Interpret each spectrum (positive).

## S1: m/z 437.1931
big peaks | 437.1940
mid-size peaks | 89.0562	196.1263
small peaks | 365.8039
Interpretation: Best ion formula, uncertain: C24H30NaO6+. This scan alone may not settle the call. Elutes at 11.4 min.

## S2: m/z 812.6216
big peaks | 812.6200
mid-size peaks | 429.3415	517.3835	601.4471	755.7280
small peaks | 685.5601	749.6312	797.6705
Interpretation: Best ion formula, uncertain: C44H87NNaO10+. This scan alone may not settle the call. Elutes at 11.4 min.

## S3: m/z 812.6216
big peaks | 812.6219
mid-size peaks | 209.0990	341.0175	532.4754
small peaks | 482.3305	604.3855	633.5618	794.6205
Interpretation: Best ion formula, uncertain: C44H87NNaO10+. This scan alone may not settle the call. Elutes at 11.4 min.

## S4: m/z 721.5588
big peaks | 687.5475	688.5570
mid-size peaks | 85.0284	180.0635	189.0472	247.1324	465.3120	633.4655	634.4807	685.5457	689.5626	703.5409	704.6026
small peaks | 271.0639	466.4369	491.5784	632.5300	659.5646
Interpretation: Small ions: 85.0284 C4H5O2+. Ranked ion formulas (unconfirmed): C38H77N2O10+ 0.09. Elutes at 11.4 min.

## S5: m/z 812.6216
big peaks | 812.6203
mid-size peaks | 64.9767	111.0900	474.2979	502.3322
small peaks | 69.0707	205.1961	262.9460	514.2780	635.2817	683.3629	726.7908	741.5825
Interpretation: Best ion formula, uncertain: C44H87NNaO10+. This scan alone may not settle the call. Elutes at 11.4 min.

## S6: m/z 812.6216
big peaks | 812.6249 [precursor]
mid-size peaks | 96.0447 [C5H6NO+]	195.1727 [C13H23O+]
small peaks | 153.1265 [C10H17O+]	687.6179
Interpretation: Best ion formula, uncertain: C44H87NNaO10+. This scan alone may not settle the call. Estimated probability 0.81. Elutes at 11.4 min.

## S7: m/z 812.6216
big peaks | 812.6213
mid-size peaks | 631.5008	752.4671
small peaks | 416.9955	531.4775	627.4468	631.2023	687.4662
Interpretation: Best ion formula, uncertain: C44H87NNaO10+. This scan alone may not settle the call. Elutes at 11.4 min.

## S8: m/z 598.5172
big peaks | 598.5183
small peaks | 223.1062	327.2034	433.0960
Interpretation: Best ion formula, uncertain: C37H69NNaO3+. Another ion of the same compound would help confirm this. Elutes at 11.5 min.

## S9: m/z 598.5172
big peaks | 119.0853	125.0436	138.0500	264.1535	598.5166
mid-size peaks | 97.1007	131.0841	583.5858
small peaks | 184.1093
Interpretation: Small ions: 119.0853 C9H11+, 97.1007 C7H13+. Elutes at 11.5 min.

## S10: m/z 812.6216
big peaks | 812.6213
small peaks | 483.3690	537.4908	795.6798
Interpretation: Best ion formula, uncertain: C44H87NNaO10+. This scan alone may not settle the call. Elutes at 11.5 min.

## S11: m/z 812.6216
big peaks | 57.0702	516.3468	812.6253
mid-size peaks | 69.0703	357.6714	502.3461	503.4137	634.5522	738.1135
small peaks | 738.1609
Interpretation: Small ions: 69.0703 C5H9+, 57.0702 C4H9+. Elutes at 11.5 min.

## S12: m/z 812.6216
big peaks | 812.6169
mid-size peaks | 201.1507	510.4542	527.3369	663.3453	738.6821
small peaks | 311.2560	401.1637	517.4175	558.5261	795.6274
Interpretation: Best ion formula, uncertain: C44H87NNaO10+. This scan alone may not settle the call. Elutes at 11.5 min.

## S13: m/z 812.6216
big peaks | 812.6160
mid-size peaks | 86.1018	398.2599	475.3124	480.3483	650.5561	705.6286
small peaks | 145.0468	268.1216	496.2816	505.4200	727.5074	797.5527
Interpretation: Best ion formula, uncertain: C44H87NNaO10+. This scan alone may not settle the call. Elutes at 11.5 min.

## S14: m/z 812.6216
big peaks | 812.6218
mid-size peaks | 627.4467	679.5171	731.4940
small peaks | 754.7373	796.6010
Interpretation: Best ion formula, uncertain: C44H87NNaO10+. This scan alone may not settle the call. Elutes at 11.5 min.

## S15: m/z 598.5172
big peaks | 132.0906	598.5155 [precursor]
mid-size peaks | 332.2908 [C20H39NNaO+]
small peaks | 132.1270
Interpretation: A weak lead: Cer 37:3;O2, C37H69NO3, [M+Na]+. Another ion of the same compound would help confirm this. Estimated probability 0.64. Elutes at 11.5 min.

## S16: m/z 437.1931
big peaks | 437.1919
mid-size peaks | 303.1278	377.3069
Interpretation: Best ion formula, uncertain: C24H30NaO6+. This scan alone may not settle the call. Elutes at 11.5 min.

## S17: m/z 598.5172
big peaks | 598.5176 [precursor]
mid-size peaks | 145.0995	377.3282 [C24H43NO2+•]
small peaks | 332.3136 [C19H42NO3+]
Interpretation: Best ion formula, uncertain: C37H69NNaO3+. Another ion of the same compound would help confirm this. Estimated probability 0.79. Elutes at 11.6 min.

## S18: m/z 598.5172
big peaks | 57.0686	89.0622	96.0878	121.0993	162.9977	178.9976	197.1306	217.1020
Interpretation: Best ion formula, uncertain: C37H69NNaO3+. Another ion of the same compound would help confirm this. Elutes at 11.6 min.

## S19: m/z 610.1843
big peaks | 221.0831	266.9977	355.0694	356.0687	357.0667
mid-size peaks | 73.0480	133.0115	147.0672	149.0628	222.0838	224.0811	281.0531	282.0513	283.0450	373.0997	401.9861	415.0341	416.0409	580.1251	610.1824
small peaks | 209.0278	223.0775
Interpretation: Reads as siloxane background ion. Estimated probability 0.95. Elutes at 11.6 min.

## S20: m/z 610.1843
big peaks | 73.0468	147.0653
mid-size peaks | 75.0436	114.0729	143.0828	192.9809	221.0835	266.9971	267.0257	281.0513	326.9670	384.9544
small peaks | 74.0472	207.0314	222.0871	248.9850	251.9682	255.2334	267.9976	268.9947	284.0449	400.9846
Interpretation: Reads as siloxane background ion. Estimated probability 0.95. Elutes at 11.6 min.

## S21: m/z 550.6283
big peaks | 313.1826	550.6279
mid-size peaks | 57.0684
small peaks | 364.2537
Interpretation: Best ion formula, uncertain: C38H80N+. Elutes at 11.6 min.

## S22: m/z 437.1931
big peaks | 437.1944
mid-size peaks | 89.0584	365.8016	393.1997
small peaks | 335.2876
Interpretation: Best ion formula, uncertain: C24H30NaO6+. This scan alone may not settle the call. Elutes at 11.6 min.

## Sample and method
Organism: Tunicata
MS platform: 6545 Q-TOF LC/MS
Preparation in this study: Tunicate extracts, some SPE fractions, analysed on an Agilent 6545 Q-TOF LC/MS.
Method: Agilent 6545 Q-TOF LC/MS
Material: tunicate
Dataset: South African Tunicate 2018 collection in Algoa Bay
